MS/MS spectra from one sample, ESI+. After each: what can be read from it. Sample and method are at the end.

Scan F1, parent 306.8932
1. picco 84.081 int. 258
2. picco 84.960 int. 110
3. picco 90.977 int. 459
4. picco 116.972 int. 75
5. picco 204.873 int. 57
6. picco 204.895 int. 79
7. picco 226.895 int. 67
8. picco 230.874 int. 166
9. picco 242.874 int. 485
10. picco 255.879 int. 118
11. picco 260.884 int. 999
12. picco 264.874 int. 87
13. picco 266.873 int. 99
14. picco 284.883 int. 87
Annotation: Likely inorganic or metal-containing ion. Estimated probability 0.80. Eluted at 6.2 min.

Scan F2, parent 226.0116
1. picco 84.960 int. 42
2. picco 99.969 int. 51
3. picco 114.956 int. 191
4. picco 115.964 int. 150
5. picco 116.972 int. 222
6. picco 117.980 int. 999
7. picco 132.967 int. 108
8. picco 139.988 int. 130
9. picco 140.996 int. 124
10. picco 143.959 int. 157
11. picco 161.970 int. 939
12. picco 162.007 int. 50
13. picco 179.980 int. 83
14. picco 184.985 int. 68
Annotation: Likely inorganic or metal-containing ion. Estimated probability 0.80. Eluted at 6.2 min.

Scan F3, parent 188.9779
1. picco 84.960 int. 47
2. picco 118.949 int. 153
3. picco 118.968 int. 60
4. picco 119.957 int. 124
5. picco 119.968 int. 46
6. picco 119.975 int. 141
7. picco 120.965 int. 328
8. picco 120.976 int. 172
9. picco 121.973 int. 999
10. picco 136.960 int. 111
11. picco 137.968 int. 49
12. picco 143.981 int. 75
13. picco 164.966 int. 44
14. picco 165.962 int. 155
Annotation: Likely inorganic or metal-containing ion. Estimated probability 0.80. Eluted at 6.2 min.

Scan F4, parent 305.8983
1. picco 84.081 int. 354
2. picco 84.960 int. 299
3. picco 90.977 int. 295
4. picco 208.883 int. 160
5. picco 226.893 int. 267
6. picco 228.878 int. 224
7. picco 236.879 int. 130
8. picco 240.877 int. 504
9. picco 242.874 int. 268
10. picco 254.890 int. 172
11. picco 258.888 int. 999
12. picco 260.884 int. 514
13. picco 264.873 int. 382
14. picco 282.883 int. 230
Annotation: Likely inorganic or metal-containing ion. Estimated probability 0.80. Eluted at 6.2 min.

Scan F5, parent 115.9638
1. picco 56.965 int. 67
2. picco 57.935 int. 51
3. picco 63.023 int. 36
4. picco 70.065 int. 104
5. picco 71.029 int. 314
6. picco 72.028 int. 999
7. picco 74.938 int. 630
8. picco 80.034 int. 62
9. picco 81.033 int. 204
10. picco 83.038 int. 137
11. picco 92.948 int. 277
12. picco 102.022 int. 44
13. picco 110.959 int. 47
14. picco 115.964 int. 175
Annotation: Probably not a sample metabolite as such: nickel adduct ion, NiC2H4NO+. A better scan would help confirm this. Estimated probability 0.76. Eluted at 6.2 min.

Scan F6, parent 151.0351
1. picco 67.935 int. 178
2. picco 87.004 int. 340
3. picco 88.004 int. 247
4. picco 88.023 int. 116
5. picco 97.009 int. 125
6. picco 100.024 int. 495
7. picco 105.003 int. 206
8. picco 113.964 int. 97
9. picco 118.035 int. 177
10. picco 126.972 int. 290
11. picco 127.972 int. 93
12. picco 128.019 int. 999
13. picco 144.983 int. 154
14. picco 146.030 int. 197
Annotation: Probably not a sample metabolite as such: magnesium adduct ion, MgC5H7N2O2+. Estimated probability 0.64. Eluted at 6.2 min.

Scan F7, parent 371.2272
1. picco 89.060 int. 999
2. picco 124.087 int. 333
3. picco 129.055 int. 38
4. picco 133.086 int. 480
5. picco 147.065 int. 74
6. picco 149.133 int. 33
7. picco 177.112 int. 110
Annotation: Likely Octaethylene glycol, OCCOCCOCCOCCOCCOCCOCCOCCO (C16H34O9, [M+H]+). Estimated probability 0.86. Eluted at 6.1 min.
Annotated peaks: m/z 89.060 C4H9O2+ from *CCOCCO; m/z 133.086 C6H13O3+ from *CCOCCOCCO; m/z 147.065 C6H11O4+; m/z 177.112 C8H17O4+ from *CCOCCOCCOCCO
Candidates for C16H34O9 [M+H]+, with the chance of each: Octaethylene glycol, OCCOCCOCCOCCOCCOCCOCCOCCO (0.86); other (0.14)

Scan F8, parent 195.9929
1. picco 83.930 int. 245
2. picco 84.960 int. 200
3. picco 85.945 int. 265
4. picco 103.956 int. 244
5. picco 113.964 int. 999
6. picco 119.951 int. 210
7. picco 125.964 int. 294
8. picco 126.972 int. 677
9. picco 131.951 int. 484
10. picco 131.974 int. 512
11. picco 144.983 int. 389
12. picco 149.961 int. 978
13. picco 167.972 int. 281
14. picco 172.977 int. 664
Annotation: Likely inorganic or metal-containing ion. Estimated probability 0.80. Eluted at 6.2 min.

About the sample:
Mass spectrometer: Q Exactive
Study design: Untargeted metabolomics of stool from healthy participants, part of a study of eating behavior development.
Run type: blank
Method: C18 RP-UHPLC, Q Exactive, positive mode
Project: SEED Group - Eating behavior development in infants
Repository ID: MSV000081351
